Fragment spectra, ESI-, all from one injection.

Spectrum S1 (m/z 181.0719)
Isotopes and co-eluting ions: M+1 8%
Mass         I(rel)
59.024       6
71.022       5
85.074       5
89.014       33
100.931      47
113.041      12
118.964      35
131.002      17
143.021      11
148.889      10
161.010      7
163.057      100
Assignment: Best ion formula, uncertain: C6H13O6-. Some main peaks are unassigned, so the spectrum may be mixed. Retention time: 63.8 min. CE 35.

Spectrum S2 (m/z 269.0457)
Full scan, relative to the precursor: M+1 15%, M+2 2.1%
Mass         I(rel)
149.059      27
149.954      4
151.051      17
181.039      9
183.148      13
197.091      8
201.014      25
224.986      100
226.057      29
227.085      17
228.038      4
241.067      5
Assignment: Best ion formula, uncertain: C15H9O5-. A better scan would help confirm this. Some main peaks are unassigned, so the spectrum may be mixed. Retention time: 63.6 min. CE 35.

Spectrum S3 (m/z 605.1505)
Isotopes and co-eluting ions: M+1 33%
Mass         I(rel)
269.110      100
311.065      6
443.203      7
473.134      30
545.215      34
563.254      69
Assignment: The ion is C28H29O15-. A better scan would help confirm this. Some main peaks are unassigned, so the spectrum may be mixed. Retention time: 63.8 min. CE 35.

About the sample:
Listed for the study as a whole: Petroselinum crispum, blank sample
Instrument: LTQ-FT (Thermo Fisher Scientific)
Run details: tissue: shoot; organism: Petroselinum crispum; treatment: greenhouse grown
Study: LC-MS analysis of parsley
